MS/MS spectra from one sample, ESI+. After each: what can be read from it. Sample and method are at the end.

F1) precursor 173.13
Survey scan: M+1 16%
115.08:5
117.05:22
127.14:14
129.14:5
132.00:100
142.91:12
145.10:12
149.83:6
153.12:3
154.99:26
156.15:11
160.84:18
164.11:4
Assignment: Ion formula probably C8H17N2O2+. This ion alone may not settle the call. Elutes at 731 s. CE 35.

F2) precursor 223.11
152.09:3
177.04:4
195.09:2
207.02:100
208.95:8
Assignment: Ion formula probably C11H15N2O3+. This ion alone may not settle the call. Elutes at 730 s. CE 35.

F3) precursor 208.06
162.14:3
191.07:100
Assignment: Ion formula probably C10H11ClN3+. This scan alone may not settle the call. Elutes at 726 s. CE 35.

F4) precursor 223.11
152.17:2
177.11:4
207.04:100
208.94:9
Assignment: Likely siloxane background ion. This scan alone may not settle the call. (p = 0.93). Elutes at 732 s. CE 35.

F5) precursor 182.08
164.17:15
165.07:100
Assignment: Ion formula C9H12NO3+; adduct and structure open. This scan alone may not settle the call. Elutes at 731 s. CE 35.

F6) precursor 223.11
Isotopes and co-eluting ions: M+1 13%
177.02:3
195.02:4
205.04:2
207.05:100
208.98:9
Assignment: Ion formula probably C11H15N2O3+. This ion alone may not settle the call. Elutes at 728 s. CE 35.

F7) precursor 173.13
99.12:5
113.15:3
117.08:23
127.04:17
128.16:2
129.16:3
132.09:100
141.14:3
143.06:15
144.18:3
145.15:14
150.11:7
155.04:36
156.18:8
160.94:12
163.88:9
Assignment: Ion formula probably C8H17N2O2+. This ion alone may not settle the call. Elutes at 733 s. CE 35.

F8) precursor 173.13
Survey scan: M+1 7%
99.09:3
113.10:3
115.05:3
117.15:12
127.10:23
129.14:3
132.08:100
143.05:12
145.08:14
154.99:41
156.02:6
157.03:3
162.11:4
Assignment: Ion formula probably C8H17N2O2+. This ion alone may not settle the call. Elutes at 728 s. CE 35.

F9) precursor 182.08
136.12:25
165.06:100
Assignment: Ion formula probably C9H12NO3+. Elutes at 728 s. CE 35.

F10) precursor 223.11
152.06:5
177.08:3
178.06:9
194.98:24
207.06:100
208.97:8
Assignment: Ion formula probably C11H15N2O3+. This ion alone may not settle the call. Elutes at 719 s. CE 35.

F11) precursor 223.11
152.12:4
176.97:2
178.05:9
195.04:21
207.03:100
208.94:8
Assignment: Ion formula probably C11H15N2O3+. This ion alone may not settle the call. Elutes at 723 s. CE 35.

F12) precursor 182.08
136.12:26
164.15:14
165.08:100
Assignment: Ion formula C9H12NO3+; adduct and structure open. This scan alone may not settle the call. Elutes at 730 s. CE 35.

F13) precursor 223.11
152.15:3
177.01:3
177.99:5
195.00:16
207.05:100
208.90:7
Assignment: Ion formula probably C11H15N2O3+. This ion alone may not settle the call. Elutes at 725 s. CE 35.

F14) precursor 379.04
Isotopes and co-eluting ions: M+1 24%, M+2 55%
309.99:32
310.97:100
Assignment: Likely inorganic or metal-containing ion. This scan alone may not settle the call. (p = 0.78). Elutes at 732 s. CE 35.

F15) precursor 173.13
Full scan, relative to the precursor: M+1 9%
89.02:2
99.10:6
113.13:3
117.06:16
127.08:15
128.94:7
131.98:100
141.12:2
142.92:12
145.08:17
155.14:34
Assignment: Ion formula probably C8H17N2O2+. This ion alone may not settle the call. Elutes at 729 s. CE 35.

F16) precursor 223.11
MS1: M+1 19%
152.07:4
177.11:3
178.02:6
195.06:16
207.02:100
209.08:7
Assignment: Ion formula probably C11H15N2O3+. This ion alone may not settle the call. Elutes at 717 s. CE 35.

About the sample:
Listed for the study as a whole: Allium tuberosum, Allium fistulosum x Allium tuberosum, Allium fistulosum, blank sample
MS platform: LTQ-FT (Thermo Fisher Scientific)
This injection: organism: Allium fistulosum x Allium tuberosum; cultivar: Nakamidori; tissue: leaf
Title: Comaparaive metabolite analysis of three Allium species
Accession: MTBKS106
